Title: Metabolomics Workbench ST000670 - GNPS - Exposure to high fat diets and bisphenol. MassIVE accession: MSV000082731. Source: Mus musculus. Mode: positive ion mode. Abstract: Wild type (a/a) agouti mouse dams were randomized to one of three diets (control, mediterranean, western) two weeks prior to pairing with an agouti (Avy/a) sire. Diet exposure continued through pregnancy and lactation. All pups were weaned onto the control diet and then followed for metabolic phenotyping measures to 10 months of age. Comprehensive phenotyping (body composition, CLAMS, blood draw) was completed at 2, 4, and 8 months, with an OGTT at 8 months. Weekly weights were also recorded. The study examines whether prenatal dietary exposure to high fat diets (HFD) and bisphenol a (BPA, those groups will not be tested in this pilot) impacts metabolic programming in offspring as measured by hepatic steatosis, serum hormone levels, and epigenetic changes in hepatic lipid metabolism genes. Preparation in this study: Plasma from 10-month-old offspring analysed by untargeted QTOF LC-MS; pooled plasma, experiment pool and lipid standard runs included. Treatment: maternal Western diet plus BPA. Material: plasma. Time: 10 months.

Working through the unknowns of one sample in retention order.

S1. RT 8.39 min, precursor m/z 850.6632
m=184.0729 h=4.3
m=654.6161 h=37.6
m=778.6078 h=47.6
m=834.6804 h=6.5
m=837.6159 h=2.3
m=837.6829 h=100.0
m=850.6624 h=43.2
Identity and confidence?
Best ion formula, uncertain: C50H93NO7P+. A better scan would help confirm this.

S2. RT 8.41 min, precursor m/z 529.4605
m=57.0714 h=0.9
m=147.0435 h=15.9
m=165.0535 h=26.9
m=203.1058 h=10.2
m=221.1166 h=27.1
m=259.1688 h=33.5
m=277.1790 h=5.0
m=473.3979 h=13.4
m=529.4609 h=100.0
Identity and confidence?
Tentatively CCCCCCCCCCCCCCCCCCOC(=O)C=Cc1cc(C(C)(C)C)c(O)c(C(C)(C)C)c1 or a related isomer (C35H60O3, [M+H]+).
Candidates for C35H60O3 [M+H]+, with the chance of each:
- CCCCCCCCCCCCCCCCCCOC(=O)C=Cc1cc(C(C)(C)C)c(O)c(C(C)(C)C)c1 67%
- none of these 33%
Peaks:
- 147.0435 = C9H7O2+
- 165.0535 = C9H9O3+
- 203.1058 = C13H15O2+
- 221.1166 = C13H17O3+
- 259.1688 = C17H23O2+
- 277.1790 = C17H25O3+
- 473.3979 = C31H53O3+
- 529.4609 = precursor

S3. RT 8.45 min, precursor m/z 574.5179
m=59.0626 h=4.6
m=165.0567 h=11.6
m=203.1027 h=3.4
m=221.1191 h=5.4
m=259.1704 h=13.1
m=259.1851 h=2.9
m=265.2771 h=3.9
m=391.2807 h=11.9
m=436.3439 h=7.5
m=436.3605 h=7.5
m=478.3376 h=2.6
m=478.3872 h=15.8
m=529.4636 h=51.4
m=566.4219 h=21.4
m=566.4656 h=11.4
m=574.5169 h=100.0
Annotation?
Composition C37H68NO3+; not identified further. A better scan would help confirm this.

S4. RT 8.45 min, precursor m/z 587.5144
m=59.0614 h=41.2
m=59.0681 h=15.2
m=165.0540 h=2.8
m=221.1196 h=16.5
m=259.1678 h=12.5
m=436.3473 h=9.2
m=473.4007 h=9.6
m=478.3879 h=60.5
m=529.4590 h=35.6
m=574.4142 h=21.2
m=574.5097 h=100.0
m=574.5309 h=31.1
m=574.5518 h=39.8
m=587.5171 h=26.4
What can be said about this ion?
Best ion formula, uncertain: C37H67N2O3+. This ion alone may not settle the call.
Peaks:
- 59.0614 = C2H7N2+
- 259.1678 = C17H23O2+
- 473.4007 = C31H53O3+
- 529.4590 = C35H61O3+
- 587.5171 = precursor

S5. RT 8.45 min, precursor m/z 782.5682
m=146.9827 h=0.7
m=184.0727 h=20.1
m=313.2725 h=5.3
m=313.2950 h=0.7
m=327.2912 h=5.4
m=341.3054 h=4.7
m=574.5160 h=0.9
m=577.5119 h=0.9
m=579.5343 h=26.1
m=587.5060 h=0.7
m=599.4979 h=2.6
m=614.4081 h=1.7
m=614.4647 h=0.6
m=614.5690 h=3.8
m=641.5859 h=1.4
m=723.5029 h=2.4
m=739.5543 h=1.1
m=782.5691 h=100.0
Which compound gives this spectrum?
Probably PC 36:4, C44H80NO8P, as [M+H]+.
Peaks:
- 184.0727 = C5H15NO4P+
- 313.2725 = C19H37O3+
- 327.2912 = C20H39O3+
- 341.3054 = C21H41O3+
- 579.5343 = C37H71O4+
- 641.5859 = C43H77O3+
- 782.5691 = precursor

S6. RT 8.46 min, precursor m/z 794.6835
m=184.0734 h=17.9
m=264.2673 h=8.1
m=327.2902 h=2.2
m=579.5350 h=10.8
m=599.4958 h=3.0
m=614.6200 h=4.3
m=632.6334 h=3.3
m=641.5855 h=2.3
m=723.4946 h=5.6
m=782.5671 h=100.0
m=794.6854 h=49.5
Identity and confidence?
Composition C48H92NO7+; not identified further. A better scan would help confirm this. Much of the strong signal is not assigned to this ion.

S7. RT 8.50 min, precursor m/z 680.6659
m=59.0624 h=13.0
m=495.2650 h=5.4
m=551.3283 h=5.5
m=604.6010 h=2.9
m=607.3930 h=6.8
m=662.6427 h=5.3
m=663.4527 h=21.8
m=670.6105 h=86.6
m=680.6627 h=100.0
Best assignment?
Reads as inorganic or metal-containing ion. A better scan would help confirm this.

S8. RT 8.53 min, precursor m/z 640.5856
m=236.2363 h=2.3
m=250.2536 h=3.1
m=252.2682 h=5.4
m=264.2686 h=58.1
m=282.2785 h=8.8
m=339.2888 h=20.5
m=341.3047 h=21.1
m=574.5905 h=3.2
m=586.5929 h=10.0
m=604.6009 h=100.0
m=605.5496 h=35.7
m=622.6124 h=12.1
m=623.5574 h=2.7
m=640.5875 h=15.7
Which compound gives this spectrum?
Composition C39H78NO5+; not identified further. Likely class: Glycerolipids.
Peaks:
- 252.2682 = C17H34N+
- 264.2686 = C18H34N+
- 282.2785 = C18H36NO+
- 339.2888 = C21H39O3+
- 341.3047 = C21H41O3+
- 605.5496 = C39H73O4+
- 640.5875 = precursor

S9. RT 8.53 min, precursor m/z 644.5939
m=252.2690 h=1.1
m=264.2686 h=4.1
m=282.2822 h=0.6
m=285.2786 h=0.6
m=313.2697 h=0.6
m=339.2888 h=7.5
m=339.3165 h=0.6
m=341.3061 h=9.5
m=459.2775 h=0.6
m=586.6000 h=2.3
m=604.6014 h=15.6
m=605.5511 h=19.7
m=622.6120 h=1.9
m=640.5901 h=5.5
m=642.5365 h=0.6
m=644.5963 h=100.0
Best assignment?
Best ion formula, uncertain: C40H79NNaO3+.
Peaks:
- 252.2690 = C17H34N+
- 341.3061 = C21H41O3+
- 644.5963 = precursor

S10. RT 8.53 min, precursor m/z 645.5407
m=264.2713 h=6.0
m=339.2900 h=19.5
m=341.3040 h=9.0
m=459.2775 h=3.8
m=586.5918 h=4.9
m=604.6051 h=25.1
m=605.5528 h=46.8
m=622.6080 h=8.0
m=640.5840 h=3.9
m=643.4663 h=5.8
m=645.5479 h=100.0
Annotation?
C39H74NaO5+; most likely C39H74O5 as [M+Na]+. No structure assigned. Likely class: Glycerolipids.
Peaks:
- 341.3040 = C21H41O3+
- 645.5479 = precursor

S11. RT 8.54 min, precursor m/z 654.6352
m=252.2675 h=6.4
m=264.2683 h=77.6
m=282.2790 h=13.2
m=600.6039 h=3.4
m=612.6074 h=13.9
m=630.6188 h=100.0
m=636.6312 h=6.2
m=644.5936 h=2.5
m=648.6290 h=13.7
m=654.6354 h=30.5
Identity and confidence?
Best ion formula, uncertain: C41H84NO4+.

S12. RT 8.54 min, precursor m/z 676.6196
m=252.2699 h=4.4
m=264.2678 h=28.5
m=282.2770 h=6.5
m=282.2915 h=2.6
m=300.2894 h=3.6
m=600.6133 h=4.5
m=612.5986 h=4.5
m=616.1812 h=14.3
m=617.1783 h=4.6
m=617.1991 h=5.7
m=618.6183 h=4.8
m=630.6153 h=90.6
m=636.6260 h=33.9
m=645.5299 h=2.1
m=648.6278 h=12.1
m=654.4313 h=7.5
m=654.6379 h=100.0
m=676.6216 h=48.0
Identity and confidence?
Reads as inorganic or metal-containing ion.

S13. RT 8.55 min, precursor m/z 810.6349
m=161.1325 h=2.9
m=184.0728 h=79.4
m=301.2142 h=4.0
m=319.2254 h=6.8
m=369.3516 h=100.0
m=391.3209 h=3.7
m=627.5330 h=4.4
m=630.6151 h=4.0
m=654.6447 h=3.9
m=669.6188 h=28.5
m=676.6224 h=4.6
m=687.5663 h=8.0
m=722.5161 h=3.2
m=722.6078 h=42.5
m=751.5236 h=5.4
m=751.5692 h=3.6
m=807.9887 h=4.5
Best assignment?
Best ion formula, uncertain: C47H89NO7P+. A better scan would help confirm this.
Peaks:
- 184.0728 = C5H15NO4P+
- 301.2142 = C20H29O2+
- 319.2254 = C20H31O3+
- 369.3516 = C27H45+
- 627.5330 = C41H71O4+
- 669.6188 = C45H81O3+
- 676.6224 = C43H82NO4+
- 687.5663 = C40H80O6P+

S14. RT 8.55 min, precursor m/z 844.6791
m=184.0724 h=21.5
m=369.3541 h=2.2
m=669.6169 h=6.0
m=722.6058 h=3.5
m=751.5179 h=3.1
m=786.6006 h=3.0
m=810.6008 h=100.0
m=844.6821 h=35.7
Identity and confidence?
Best ion formula, uncertain: C48H95NO8P+. Much of the strong signal is not assigned to this ion.

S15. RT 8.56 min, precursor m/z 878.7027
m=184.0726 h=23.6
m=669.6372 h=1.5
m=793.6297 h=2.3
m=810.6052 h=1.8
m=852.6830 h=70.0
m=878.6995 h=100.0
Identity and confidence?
Best ion formula, uncertain: C52H97NO7P+. A better scan would help confirm this.
Peaks:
- 184.0726 = C5H15NO4P+
- 852.6830 = C50H95NO7P+
- 878.6995 = precursor

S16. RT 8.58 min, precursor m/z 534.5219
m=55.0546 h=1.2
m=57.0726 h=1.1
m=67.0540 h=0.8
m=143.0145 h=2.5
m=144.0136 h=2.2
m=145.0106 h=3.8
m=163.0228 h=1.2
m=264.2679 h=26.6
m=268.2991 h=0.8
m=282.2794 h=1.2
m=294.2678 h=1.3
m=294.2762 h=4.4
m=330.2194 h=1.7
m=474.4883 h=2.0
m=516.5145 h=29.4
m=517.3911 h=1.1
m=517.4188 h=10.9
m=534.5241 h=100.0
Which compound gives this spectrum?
Best ion formula, uncertain: C35H68NO2+. A better scan would help confirm this.
Peaks:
- 55.0546 = C4H7+
- 264.2679 = C18H34N+
- 282.2794 = C18H36NO+
- 516.5145 = C35H66NO+
- 534.5241 = precursor

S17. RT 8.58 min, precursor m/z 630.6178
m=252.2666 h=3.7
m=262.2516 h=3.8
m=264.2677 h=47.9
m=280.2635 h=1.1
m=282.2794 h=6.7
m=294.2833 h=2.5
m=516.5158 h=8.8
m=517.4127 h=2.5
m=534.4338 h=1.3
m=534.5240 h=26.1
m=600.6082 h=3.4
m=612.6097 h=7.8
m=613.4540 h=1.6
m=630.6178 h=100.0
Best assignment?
Best ion formula, uncertain: C42H80NO2+.
Peaks:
- 252.2666 = C17H34N+
- 262.2516 = C18H32N+
- 264.2677 = C18H34N+
- 282.2794 = C18H36NO+
- 516.5158 = C35H66NO+
- 534.5240 = C35H68NO2+
- 600.6082 = C41H78NO+
- 612.6097 = C42H78NO+
- 630.6178 = precursor

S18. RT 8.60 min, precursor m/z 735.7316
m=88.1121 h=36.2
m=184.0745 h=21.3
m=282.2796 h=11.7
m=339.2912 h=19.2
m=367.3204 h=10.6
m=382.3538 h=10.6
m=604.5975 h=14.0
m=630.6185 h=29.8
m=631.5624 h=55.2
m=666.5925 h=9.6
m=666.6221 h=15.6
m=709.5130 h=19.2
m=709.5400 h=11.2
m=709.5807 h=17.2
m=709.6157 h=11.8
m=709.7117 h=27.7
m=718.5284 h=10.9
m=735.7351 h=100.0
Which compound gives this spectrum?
By mass alone: 88.1121 C5H14N+.

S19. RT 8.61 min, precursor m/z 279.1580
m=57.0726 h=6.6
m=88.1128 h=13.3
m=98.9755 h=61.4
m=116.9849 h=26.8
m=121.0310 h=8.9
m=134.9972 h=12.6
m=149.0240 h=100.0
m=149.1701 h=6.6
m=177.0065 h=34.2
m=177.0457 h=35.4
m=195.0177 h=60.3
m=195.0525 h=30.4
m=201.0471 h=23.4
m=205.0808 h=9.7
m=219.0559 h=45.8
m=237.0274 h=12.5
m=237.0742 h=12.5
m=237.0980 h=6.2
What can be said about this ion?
Composition C16H23O4+; not identified further. May be an in-source fragment. Much of the strong signal is not assigned to this ion.

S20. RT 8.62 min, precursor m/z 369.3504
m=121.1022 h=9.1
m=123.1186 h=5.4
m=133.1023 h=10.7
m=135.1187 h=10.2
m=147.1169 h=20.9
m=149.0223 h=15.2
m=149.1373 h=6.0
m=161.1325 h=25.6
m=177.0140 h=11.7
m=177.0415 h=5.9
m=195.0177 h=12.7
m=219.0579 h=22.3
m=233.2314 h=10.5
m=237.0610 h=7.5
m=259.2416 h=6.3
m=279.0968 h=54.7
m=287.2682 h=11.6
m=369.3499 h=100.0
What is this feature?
Composition C27H45+; not identified further. A better scan would help confirm this.

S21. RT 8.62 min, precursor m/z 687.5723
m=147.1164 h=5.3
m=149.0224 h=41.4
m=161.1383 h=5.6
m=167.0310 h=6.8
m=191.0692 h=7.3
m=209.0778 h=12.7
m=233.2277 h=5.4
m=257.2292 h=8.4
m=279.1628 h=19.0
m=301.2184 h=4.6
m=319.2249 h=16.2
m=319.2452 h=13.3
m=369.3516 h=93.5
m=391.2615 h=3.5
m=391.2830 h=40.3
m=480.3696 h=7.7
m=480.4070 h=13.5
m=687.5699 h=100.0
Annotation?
C47H75O3+; most likely C47H74O3 as [M+H]+. No structure assigned.
Candidates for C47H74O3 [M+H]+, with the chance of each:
- CCC(CCCC(CC)C(=O)CC(=O)OC1CCC2(C)C(=CCC3C2CCC2(C)C(C(C)CCCC(C)C)CCC32)C1)CCc1ccccc1 14%
- CCC=CCC=CCC=CCC=CCC=CCC(CC(=O)O)OC1CCC2(C)C(=CCC3C2CCC2(C)C(C(C)CCCC(C)C)CCC32)C1 4%
- none of these 82%
Peaks:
- 147.1164 = C11H15+
- 149.0224 = C8H5O3+
- 191.0692 = C11H11O3+
- 233.2277 = C17H29+
- 301.2184 = C20H29O2+
- 319.2249 = C20H31O3+
- 369.3516 = C27H45+
- 687.5699 = precursor

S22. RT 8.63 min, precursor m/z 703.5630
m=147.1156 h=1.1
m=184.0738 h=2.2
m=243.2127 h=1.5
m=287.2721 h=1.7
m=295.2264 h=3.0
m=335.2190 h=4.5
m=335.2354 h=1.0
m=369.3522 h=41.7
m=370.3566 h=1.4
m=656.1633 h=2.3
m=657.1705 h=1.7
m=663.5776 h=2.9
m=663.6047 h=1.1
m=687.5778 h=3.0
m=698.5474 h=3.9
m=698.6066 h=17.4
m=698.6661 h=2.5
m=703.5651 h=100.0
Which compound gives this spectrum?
Best ion formula, uncertain: C45H76NaO4+.

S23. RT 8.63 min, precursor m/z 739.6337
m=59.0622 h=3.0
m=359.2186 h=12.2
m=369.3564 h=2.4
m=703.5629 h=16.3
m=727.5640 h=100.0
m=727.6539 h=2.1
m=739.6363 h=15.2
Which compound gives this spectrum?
Composition C47H83N2O4+; not identified further. This ion alone may not settle the call. Much of the strong signal is not assigned to this ion.

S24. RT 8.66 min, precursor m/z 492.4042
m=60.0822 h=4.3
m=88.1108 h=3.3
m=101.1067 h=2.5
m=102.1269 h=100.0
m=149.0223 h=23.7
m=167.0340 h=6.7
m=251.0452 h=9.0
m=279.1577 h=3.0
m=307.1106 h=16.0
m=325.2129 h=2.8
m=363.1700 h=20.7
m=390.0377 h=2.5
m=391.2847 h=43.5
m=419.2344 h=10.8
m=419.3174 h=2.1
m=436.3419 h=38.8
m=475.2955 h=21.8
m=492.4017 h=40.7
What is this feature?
Best ion formula, uncertain: C30H54NO4+.
Peaks:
- 60.0822 = C3H10N+
- 102.1269 = C6H16N+
- 149.0223 = C8H5O3+
- 167.0340 = C8H7O4+
- 391.2847 = C24H39O4+
- 436.3419 = C26H46NO4+
- 492.4017 = precursor

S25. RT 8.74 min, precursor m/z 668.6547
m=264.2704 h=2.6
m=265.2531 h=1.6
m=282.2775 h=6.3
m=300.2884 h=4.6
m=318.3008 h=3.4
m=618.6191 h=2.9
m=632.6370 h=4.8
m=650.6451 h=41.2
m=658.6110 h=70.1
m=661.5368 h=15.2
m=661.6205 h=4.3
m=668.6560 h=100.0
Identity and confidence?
Composition C42H86NO4+; not identified further.
